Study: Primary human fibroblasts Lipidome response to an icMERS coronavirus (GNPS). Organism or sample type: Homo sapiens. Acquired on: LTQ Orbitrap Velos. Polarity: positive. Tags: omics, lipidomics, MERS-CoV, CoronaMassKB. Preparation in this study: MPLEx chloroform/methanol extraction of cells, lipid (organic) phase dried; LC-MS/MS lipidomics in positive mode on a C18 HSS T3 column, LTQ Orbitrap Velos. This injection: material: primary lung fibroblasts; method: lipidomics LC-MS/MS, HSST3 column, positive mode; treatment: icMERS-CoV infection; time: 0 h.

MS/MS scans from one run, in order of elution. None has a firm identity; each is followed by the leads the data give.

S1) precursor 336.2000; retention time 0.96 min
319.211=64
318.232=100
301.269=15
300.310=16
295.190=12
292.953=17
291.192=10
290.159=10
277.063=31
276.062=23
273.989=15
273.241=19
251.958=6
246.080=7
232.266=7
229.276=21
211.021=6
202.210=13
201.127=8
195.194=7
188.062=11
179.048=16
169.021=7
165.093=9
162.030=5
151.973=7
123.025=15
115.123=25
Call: Losses from the precursor: C2H6O to 290.159. Fragments with one fitting formula: 115.123 C6H15N2+. No confident formula. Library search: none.

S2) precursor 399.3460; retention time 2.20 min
399.343=8 <precursor>
382.264=6
381.239=23
363.232=2
355.074=2
339.156=5
311.256=5 <C19H35O3+ loss of C5H12O>
299.217=12
295.112=2
273.205=22 <C15H29O4+>
256.138=2
255.193=100 <C15H27O3+>
254.005=2
129.082=14
111.044=4 <C6H7O2+>
Call: C24H47O4+; most likely C24H46O4 as [M+H]+. No structure assigned. Estimated probability 0.75.
Ranked candidates for C24H46O4 [M+H]+: bis(7-methyloctyl) hexanedioate, CC(C)CCCCCCOC(=O)CCCCC(=O)OCCCCCCC(C)C: 0.06 | bis(2,2-dimethylheptyl) hexanedioate, CCCCCC(C)(C)COC(=O)CCCCC(=O)OCC(C)(C)CCCCC: 0.04 | none of these: 0.90

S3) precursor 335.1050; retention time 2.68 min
318.145=3
317.140=35
220.068=10
217.955=5
217.078=100 <C12H13N2S+>
176.050=8
160.045=16
Call: Best ion formula, uncertain: C16H19N2O4S+. Estimated probability 0.66.
Ranked candidates for C16H18N2O4S [M+H]+: Penicillin G, CC1(C)SC2C(NC(=O)Cc3ccccc3)C(=O)N2C1C(=O)O: 0.17 | none of these: 0.83

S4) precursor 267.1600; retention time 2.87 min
249.147=100 <C15H21O3+ loss of H2O>
239.191=5
235.115=5
231.124=19
225.125=5
221.118=42 <C13H17O3+ loss of C2H6O>
211.073=9
209.001=10
207.167=25
205.149=5
203.159=7
197.086=6
193.155=4
191.119=3
183.086=7
179.091=5
175.167=2
169.032=13
165.100=5
163.079=5
161.062=3
153.082=4
151.112=6 <C10H15O+>
139.124=2
123.086=10
121.122=2
Call: Ion formula C15H23O4+; adduct and structure open. A better scan would help confirm this. Estimated probability 0.91.

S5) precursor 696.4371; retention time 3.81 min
221.138=2
177.111=22 <C8H17O4+>
175.096=4 <C8H15O4+>
133.086=100 <C6H13O3+>
131.070=7 <C6H11O3+>
117.090=2
Call: Tentatively HO-PEG15-OH, OCCOCCOCCOCCOCCOCCOCCOCCOCCOCCOCCOCCOCCOCCOCCO (C30H62O16, [M+NH4]+). Class: Organooxygen compounds. Estimated probability 0.61.
Ranked candidates for C30H62O16 [M+NH4]+: HO-PEG15-OH, OCCOCCOCCOCCOCCOCCOCCOCCOCCOCCOCCOCCOCCOCCOCCO: 0.61 | none of these: 0.39

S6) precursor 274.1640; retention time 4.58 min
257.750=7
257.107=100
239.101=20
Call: Ion formula C13H24NO5+; adduct and structure open. A better scan would help confirm this. Some main peaks are unassigned, so the spectrum may be mixed.

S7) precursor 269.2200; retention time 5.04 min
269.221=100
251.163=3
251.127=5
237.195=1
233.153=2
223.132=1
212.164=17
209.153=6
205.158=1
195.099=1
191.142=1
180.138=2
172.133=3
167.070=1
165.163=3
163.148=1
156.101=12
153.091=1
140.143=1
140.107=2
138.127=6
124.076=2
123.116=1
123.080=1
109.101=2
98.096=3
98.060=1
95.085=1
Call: Fragments with one fitting formula: 165.163 C12H21+, 163.148 C12H19+, 140.143 C9H18N+, 138.127 C9H16N+, 123.116 C9H15+, 109.101 C8H13+, 98.096 C6H12N+, 95.085 C7H11+. No confident formula. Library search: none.

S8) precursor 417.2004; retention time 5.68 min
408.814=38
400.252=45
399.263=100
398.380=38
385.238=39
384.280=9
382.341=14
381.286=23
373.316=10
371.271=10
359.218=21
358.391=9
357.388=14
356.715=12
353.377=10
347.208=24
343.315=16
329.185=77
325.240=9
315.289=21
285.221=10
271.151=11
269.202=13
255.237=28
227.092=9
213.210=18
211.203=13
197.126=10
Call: Best ion formula, uncertain: C22H29N2O6+. This ion alone may not settle the call. Some main peaks are unassigned, so the spectrum may be mixed.

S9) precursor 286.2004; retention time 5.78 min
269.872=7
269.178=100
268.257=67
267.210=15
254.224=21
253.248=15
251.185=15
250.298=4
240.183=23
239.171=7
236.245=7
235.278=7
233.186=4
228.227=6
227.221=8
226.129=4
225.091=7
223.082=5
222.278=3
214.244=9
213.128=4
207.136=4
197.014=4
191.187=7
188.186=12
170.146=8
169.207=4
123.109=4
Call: Best ion formula, uncertain: C15H28NO4+. Some main peaks are unassigned, so the spectrum may be mixed.

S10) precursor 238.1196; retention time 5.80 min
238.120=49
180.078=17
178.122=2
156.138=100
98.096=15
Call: Fragments with one fitting formula: 98.096 C6H12N+. Formula candidates: C9H21NO4P+ 0.18. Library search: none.

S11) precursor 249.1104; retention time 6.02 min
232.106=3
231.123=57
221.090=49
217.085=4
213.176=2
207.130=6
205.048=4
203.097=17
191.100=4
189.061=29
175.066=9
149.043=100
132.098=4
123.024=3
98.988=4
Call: Ion formula C14H17O4+; adduct and structure open. A better scan would help confirm this. Some main peaks are unassigned, so the spectrum may be mixed.

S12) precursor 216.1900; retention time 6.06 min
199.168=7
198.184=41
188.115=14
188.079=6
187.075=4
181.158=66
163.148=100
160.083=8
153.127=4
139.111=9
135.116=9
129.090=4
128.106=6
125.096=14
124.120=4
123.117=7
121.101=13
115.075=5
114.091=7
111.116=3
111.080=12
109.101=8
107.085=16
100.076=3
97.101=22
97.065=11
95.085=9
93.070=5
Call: No confident formula. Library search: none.

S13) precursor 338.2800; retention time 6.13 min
338.283=7 <precursor>
320.221=3
320.188=2
306.253=100 <C18H32N3O+ loss of CH4O>
293.205=7
292.186=14
278.178=2
254.112=11
226.128=3
222.107=3
Call: Best ion formula, uncertain: C19H36N3O2+. Estimated probability 0.54.

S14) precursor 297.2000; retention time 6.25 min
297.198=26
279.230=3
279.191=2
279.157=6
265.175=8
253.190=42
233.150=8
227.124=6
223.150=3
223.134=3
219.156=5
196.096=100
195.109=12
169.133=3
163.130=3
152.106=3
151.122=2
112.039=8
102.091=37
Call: No confident formula. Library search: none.

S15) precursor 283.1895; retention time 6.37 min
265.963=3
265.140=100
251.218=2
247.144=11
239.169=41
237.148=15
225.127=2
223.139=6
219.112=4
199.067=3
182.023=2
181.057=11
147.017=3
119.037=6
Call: Best ion formula, uncertain: C16H27O4+. A better scan would help confirm this. Some main peaks are unassigned, so the spectrum may be mixed.

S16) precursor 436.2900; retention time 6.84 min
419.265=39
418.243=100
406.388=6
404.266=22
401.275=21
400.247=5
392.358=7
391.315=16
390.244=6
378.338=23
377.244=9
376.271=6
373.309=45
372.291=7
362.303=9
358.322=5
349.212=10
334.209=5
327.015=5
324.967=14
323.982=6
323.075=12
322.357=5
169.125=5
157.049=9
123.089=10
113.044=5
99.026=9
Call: Losses from the precursor: NH3 to 419.265, CH4O to 404.266. No confident formula. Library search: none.

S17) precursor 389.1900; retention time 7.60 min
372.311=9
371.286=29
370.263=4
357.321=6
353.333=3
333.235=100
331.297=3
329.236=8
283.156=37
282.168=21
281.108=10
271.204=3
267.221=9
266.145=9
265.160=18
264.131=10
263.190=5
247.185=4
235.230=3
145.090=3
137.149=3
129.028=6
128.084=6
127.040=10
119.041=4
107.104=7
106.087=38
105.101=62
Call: Fragments with one fitting formula: 106.087 C4H12NO2+, 105.101 C4H13N2O+. No confident formula. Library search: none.

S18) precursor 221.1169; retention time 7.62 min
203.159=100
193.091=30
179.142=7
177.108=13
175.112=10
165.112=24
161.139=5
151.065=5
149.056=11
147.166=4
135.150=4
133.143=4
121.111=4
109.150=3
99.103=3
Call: Best ion formula, uncertain: C13H17O3+. This spectrum alone may not be enough to confirm it. Some main peaks are unassigned, so the spectrum may be mixed.

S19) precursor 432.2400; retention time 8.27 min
387.179=7 <C22H27O6+ loss of C2H7N>
267.122=7 <C14H19O5+>
265.142=3
191.106=5 <C12H15O2+>
147.065=7 <C6H11O4+>
133.085=3
129.054=7 <C6H9O3+>
121.064=37 <C8H9O+>
119.049=2
113.059=3
105.070=100 <C8H9+>
98.984=9
Call: Best ion formula, uncertain: C24H34NO6+. A better scan would help confirm this. Estimated probability 0.52.
